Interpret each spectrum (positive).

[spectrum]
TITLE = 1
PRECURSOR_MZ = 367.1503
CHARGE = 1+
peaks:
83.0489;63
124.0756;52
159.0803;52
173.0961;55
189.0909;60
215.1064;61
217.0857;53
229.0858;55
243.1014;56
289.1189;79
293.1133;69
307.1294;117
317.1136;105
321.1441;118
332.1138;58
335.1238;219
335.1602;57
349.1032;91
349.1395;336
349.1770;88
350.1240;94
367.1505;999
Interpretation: Ion C17H23N2O7+, likely [M+H]+ of C17H22N2O7; structure open. It comes off at 3.1 min.
Assigned peaks: 83.0489: C5H7O+ | 124.0756: C7H10NO+ | 159.0803: C11H11O+ | 173.0961: C12H13O+ | 189.0909: C12H13O2+ | 215.1064: C14H15O2+ | 217.0857: C13H13O3+ | 229.0858: C14H13O3+ | 243.1014: C15H15O3+ | 293.1133: C14H17N2O5+ | 317.1136: C16H17N2O5+ | 321.1441: C16H21N2O5+ | 335.1238: C16H19N2O6+ | 349.1395: C17H21N2O6+ | 367.1505: C17H23N2O7+ precursor

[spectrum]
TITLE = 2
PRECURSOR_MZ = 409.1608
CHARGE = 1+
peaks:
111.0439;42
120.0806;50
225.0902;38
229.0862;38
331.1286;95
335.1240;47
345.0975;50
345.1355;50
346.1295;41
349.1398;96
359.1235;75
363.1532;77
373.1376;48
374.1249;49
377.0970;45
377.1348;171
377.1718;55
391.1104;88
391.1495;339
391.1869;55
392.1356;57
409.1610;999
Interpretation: Ion C19H25N2O8+, likely [M+H]+ of C19H24N2O8; structure open. This scan alone may not settle the call. It comes off at 3.1 min.
Assigned peaks: 111.0439: C6H7O2+ | 120.0806: C8H10N+ | 225.0902: C15H13O2+ | 229.0862: C14H13O3+ | 331.1286: C17H19N2O5+ | 335.1240: C16H19N2O6+ | 349.1398: C17H21N2O6+ | 359.1235: C18H19N2O6+ | 377.1348: C18H21N2O7+ | 391.1495: C19H23N2O7+ | 409.1610: C19H25N2O8+ precursor

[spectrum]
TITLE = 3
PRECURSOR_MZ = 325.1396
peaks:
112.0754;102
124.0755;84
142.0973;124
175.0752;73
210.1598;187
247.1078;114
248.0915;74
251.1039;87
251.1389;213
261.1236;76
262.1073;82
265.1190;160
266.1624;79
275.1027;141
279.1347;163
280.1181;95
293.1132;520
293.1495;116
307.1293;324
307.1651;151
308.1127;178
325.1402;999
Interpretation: Ion formula probably C15H21N2O6+. It comes off at 3.2 min.
Assigned peaks: 112.0754: C6H10NO+ | 124.0755: C7H10NO+ | 175.0752: C11H11O2+ | 247.1078: C13H15N2O3+ | 248.0915: C13H14NO4+ | 251.1389: C13H19N2O3+ | 261.1236: C14H17N2O3+ | 262.1073: C14H16NO4+ | 275.1027: C14H15N2O4+ | 280.1181: C14H18NO5+ | 293.1132: C14H17N2O5+ | 307.1293: C15H19N2O5+ | 308.1127: C15H18NO6+ | 325.1402: C15H21N2O6+ precursor

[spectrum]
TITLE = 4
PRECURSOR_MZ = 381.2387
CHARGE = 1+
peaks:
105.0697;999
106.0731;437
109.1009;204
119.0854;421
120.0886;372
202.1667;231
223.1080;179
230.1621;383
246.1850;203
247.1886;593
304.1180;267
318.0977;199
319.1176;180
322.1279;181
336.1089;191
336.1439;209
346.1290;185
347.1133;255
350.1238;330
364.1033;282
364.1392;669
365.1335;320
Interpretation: Ion formula probably C20H33N2O5+. Another ion of the same compound would help confirm this. It comes off at 3.2 min.

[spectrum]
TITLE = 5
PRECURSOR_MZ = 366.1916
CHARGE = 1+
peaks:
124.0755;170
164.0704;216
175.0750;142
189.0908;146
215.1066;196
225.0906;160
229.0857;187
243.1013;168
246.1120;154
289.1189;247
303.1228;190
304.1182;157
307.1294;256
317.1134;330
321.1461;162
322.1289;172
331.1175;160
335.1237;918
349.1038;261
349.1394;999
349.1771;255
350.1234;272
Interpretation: Ion formula probably C19H28NO6+. Much of the strong signal is not assigned to this ion. It comes off at 3.2 min.

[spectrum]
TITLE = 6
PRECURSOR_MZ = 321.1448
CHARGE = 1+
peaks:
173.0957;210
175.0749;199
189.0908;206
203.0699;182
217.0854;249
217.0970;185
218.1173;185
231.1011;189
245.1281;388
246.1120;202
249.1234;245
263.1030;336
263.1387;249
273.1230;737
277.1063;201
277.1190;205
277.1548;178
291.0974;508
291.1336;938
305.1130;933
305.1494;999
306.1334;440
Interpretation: Ion formula probably C16H21N2O5+. It comes off at 3.2 min.
Assigned peaks: 173.0957: C12H13O+ | 175.0749: C11H11O2+ | 189.0908: C12H13O2+ | 203.0699: C12H11O3+ | 217.0854: C13H13O3+ | 217.0970: C12H13N2O2+ | 218.1173: C13H16NO2+ | 231.1011: C14H15O3+ | 245.1281: C14H17N2O2+ | 246.1120: C14H16NO3+ | 249.1234: C13H17N2O3+ | 263.1030: C13H15N2O4+ | 263.1387: C14H19N2O3+ | 273.1230: C15H17N2O3+ | 277.1063: C15H17O5+ | 277.1548: C15H21N2O3+ | 291.0974: C14H15N2O5+ | 291.1336: C15H19N2O4+ | 305.1130: C15H17N2O5+

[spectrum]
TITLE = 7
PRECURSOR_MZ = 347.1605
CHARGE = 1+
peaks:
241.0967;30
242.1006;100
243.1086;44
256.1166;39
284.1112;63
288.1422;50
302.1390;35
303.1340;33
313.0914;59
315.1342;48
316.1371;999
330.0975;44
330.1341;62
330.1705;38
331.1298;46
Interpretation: Ion formula C18H23N2O5+; adduct and structure open. This scan alone may not settle the call. Much of the strong signal is not assigned to this ion. It comes off at 3.2 min.

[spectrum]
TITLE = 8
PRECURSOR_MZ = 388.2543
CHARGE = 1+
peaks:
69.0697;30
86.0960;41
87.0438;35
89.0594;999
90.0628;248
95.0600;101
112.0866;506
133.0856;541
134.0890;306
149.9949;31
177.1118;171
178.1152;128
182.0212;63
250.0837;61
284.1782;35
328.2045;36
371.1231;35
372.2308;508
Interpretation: Likely Octaethylene glycol, OCCOCCOCCOCCOCCOCCOCCOCCO (C16H34O9, [M+NH4]+). Much of the strong signal is not assigned to this ion. It comes off at 3.3 min.

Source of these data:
Mass spectrometer: Orbitrap Fusion Lumos
Run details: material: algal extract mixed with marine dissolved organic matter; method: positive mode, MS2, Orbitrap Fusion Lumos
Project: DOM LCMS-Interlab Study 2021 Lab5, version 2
